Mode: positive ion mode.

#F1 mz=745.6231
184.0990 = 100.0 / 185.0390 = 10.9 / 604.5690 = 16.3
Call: Likely the lipid PE-Cer 40:1;O2 (C42H85N2O6P, [M+H]+). A better scan would help confirm this. It comes off at 1704 s.
Fragment ions: 184.0990 C12H12N2+•

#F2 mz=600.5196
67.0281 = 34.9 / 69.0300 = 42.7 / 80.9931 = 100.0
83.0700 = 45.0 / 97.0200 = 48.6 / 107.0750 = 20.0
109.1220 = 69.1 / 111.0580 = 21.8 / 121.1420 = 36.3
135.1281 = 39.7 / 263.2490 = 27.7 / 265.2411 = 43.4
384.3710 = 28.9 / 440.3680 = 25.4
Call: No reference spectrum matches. No formula scored well. It comes off at 1712 s.

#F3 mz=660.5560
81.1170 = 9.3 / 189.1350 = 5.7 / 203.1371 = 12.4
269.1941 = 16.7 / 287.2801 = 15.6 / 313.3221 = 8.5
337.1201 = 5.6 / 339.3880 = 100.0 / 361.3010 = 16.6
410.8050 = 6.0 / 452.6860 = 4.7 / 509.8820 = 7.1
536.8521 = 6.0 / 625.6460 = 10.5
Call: Tentative composition C41H74NO5+. A better scan would help confirm this. It comes off at 1703 s.

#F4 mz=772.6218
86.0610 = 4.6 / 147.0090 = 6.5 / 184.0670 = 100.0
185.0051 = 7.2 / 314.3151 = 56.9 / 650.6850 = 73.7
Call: Tentative composition C44H87NO7P+. Much of the strong signal is not assigned to this ion. It comes off at 1715 s.

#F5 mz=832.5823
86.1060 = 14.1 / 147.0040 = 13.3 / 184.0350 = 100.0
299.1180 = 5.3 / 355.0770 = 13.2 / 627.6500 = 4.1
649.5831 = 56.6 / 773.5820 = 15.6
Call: Tentative composition C48H83NO8P+. A better scan would help confirm this. It comes off at 1710 s.

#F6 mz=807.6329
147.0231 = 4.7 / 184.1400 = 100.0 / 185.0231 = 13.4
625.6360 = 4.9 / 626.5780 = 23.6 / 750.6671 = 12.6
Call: Tentative composition C45H89N2NaO6P+. A better scan would help confirm this. Much of the strong signal is not assigned to this ion. It comes off at 1702 s.

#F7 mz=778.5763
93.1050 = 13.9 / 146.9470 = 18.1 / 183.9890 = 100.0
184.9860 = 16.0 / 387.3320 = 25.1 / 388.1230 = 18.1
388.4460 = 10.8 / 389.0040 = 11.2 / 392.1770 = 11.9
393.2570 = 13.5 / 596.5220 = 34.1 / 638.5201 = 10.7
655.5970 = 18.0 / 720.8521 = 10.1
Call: Composition C45H81NO7P+; not identified further. A better scan would help confirm this. It comes off at 1716 s.

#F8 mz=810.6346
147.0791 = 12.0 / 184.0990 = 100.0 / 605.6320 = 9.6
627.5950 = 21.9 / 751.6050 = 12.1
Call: Tentative composition C47H89NO7P+. A better scan would help confirm this. Much of the strong signal is not assigned to this ion. It comes off at 1702 s.

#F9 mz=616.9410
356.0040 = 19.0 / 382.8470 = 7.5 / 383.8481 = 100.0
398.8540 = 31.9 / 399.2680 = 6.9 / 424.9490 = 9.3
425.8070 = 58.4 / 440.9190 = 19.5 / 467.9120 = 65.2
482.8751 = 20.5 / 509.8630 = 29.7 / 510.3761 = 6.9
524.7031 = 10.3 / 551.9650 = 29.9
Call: Reads as inorganic or metal-containing ion. It comes off at 1708 s.

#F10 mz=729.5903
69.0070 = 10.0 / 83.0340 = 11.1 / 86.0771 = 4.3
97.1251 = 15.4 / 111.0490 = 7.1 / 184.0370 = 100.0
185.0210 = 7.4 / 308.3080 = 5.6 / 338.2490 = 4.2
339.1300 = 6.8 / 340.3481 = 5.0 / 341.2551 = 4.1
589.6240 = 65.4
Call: Tentative composition C41H82N2O6P+. A better scan would help confirm this. It comes off at 1707 s.

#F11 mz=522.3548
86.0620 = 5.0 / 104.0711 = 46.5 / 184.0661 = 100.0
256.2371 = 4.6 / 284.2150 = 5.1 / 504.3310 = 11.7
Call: Composition C26H53NO7P+; not identified further. A better scan would help confirm this. It comes off at 1712 s.

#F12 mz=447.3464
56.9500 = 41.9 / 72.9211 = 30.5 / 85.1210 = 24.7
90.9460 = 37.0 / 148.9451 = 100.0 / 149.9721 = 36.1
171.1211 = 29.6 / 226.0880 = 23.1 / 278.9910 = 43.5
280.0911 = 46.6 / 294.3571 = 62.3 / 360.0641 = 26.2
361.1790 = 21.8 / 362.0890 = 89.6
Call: Tentative composition C28H47O4+. Much of the strong signal is not assigned to this ion. It comes off at 1714 s.

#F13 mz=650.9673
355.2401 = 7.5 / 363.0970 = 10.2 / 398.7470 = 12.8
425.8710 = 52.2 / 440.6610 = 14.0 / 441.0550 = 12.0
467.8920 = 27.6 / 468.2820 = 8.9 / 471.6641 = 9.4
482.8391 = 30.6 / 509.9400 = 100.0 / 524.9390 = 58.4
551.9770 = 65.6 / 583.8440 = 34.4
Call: Reads as inorganic or metal-containing ion. It comes off at 1706 s.

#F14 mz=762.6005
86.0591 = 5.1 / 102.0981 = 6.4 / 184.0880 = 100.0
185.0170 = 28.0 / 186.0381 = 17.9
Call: Likely the lipid PC 34:0 (C42H84NO8P, [M+H]+). It comes off at 1711 s.
Fragment ions: 86.0591 C4H8NO+

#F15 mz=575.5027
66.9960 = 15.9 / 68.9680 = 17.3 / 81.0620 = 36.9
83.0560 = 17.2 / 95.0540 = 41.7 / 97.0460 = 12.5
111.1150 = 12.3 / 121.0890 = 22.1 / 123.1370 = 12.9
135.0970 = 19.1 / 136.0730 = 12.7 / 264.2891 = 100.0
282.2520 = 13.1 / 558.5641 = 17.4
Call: Composition C37H67O4+; not identified further. A better scan would help confirm this. Much of the strong signal is not assigned to this ion. It comes off at 1707 s.

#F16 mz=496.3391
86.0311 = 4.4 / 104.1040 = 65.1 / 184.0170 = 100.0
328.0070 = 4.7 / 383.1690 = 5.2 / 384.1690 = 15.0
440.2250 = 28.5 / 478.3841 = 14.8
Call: Tentative composition C24H51NO7P+. It comes off at 1705 s.

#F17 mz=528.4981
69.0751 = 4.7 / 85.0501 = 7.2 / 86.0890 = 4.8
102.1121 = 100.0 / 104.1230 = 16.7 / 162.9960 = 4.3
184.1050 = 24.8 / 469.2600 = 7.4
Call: Tentative composition C32H66NO4+. A better scan would help confirm this. Much of the strong signal is not assigned to this ion. It comes off at 1707 s.

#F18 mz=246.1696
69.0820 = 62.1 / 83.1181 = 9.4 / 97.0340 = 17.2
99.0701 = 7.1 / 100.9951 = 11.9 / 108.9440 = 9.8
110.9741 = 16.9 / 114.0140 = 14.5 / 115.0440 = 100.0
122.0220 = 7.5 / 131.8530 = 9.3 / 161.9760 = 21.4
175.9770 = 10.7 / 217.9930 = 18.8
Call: Tentative composition C12H24NO4+. A better scan would help confirm this. Much of the strong signal is not assigned to this ion. It comes off at 1712 s.

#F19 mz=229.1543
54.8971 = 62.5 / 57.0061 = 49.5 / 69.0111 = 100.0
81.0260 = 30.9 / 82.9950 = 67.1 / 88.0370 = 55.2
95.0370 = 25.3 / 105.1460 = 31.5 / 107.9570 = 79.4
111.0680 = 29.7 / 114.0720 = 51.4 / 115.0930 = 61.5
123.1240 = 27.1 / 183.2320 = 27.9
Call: Tentative composition C11H21N2O3+. A better scan would help confirm this. It comes off at 1712 s.

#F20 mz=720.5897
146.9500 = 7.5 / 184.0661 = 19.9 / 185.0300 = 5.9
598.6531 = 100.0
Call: Tentative composition C40H83NO7P+. Much of the strong signal is not assigned to this ion. It comes off at 1712 s.

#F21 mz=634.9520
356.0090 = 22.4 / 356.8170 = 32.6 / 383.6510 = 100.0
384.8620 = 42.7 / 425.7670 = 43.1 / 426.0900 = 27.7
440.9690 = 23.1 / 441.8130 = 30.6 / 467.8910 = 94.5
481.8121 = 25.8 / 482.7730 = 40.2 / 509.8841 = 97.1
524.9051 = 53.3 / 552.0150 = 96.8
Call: Reads as inorganic or metal-containing ion. It comes off at 1702 s.

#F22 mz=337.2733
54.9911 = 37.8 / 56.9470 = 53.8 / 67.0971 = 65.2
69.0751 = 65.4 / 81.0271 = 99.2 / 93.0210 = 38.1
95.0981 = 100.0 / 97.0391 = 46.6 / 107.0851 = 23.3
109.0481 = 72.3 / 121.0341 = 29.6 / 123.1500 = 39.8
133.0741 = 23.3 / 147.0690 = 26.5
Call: Tentative composition C21H37O3+. A better scan would help confirm this. Much of the strong signal is not assigned to this ion. It comes off at 1711 s.

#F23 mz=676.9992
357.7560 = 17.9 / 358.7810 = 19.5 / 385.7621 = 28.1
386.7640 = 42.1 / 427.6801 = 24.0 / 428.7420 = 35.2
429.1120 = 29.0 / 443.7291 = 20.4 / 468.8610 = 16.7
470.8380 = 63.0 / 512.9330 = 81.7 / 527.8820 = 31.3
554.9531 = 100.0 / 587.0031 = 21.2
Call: Reads as inorganic or metal-containing ion. It comes off at 1707 s.

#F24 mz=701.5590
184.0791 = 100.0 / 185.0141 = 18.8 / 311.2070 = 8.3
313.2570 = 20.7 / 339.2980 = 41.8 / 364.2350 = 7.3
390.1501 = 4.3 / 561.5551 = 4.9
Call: Tentative composition C39H78N2O6P+. A better scan would help confirm this. Much of the strong signal is not assigned to this ion. It comes off at 1712 s.

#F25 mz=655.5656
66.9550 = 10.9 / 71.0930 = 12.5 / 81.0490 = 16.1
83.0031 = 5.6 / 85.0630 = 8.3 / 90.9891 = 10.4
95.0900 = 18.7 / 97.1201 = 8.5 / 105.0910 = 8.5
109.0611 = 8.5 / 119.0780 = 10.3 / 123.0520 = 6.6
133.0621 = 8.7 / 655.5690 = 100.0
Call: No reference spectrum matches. No formula scored well. It comes off at 1714 s.

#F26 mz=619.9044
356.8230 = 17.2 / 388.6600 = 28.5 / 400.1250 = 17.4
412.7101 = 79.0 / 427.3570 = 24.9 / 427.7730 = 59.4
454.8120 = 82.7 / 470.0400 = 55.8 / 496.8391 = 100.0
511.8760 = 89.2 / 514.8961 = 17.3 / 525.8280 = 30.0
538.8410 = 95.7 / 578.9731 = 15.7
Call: Reads as inorganic or metal-containing ion. It comes off at 1703 s.

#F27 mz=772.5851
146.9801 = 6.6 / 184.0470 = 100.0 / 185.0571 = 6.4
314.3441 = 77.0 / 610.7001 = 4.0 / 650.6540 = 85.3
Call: Tentative composition C43H83NO8P+. Much of the strong signal is not assigned to this ion. It comes off at 1714 s.

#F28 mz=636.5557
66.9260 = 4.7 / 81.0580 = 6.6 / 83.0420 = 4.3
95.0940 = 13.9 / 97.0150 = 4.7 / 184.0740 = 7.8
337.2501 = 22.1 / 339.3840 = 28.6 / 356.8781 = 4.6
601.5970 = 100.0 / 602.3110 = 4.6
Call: Composition C39H74NO5+; not identified further. A better scan would help confirm this. Much of the strong signal is not assigned to this ion. It comes off at 1709 s.

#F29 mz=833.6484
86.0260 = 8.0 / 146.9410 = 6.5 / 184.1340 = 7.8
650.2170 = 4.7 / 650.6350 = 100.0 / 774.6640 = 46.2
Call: Likely formula C47H91N2O6P ([M+Na]+, ion C47H91N2NaO6P+). A better scan would help confirm this. It comes off at 1709 s.

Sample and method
Species: Homo sapiens
MS platform: Orbitrap Eclipse
Sample metadata: material: plasma (NIST SRM 1950 reference material); method: MS/MS in quadrupole linear ion trap
Data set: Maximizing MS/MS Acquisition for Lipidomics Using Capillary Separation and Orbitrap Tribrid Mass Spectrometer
